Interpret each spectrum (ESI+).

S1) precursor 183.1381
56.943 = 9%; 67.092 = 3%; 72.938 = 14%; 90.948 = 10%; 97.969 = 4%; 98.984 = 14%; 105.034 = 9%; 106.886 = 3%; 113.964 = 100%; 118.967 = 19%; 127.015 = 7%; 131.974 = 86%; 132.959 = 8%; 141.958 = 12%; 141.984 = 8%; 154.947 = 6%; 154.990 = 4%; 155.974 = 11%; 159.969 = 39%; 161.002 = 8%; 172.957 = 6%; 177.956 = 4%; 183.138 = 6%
Best ion formula, uncertain: C11H19O2+. This spectrum alone may not be enough to confirm it. Much of the strong signal is not assigned to this ion. Elutes at 5.1 min.

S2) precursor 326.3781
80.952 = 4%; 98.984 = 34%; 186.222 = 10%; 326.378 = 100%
Best ion formula, uncertain: C22H48N+. Elutes at 5.0 min.

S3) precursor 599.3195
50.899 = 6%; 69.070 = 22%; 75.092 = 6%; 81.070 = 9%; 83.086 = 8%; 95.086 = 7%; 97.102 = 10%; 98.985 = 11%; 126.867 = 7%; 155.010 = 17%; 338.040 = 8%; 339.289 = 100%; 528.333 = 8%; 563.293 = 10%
Likely the lipid LPI 18:1 (C27H51O12P, [M+H]+). (p = 0.81). Elutes at 5.1 min.
Fragment ions: 563.293: C27H48O10P+ (loss of 2 H2O) | 339.289: C21H39O3+ | 155.010: C3H8O5P+ | 98.985: H4O4P+ | 97.102: C7H13+ | 95.086: C7H11+ | 83.086: C6H11+ | 81.070: C6H9+ | 69.070: C5H9+

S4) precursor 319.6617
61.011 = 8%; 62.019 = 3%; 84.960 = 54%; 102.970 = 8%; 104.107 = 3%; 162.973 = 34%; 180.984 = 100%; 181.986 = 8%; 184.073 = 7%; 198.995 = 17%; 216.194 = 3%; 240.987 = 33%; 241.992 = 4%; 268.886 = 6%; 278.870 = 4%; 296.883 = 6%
Reads as inorganic or metal-containing ion. (p = 0.80). Elutes at 4.9 min.

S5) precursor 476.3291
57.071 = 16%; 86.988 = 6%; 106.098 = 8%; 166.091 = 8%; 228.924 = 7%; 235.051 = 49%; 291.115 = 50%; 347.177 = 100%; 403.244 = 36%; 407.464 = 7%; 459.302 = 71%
[M+NH4]+ of C28H43O3P; best candidate, uncertain: bis(2,4-ditert-butylphenyl) hydrogen phosphite, CC(C)(C)c1ccc(OP(O)Oc2ccc(C(C)(C)C)cc2C(C)(C)C)c(C(C)(C)C)c1. Class: Benzene and substituted derivatives. (p = 0.56). Elutes at 6.9 min.
Fragment ions: 459.302: C28H44O3P+ (loss of NH3) | 347.177: C20H28O3P+ (loss of C8H19N) | 291.115: C16H20O3P+ (loss of C12H27N) | 235.051: C12H12O3P+ | 57.071: C4H9+
Chance of each structure for C28H43O3P [M+NH4]+: bis(2,4-ditert-butylphenyl) hydrogen phosphite, CC(C)(C)c1ccc(OP(O)Oc2ccc(C(C)(C)C)cc2C(C)(C)C)c(C(C)(C)C)c1 0.56 | something else 0.44

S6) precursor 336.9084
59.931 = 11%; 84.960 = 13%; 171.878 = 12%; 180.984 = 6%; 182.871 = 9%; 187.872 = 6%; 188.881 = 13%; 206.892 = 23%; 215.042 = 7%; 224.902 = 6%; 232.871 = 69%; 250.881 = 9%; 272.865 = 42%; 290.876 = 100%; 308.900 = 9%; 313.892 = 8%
Reads as inorganic or metal-containing ion. (p = 0.80). Elutes at 8.5 min.

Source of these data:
MS platform: LTQ Orbitrap
Preparation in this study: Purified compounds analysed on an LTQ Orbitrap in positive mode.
Run type: standard
Method: LTQ Orbitrap, positive mode
Material: purified plant natural compounds
Project: MSMS-Chooser-[PF077-STDS-01]
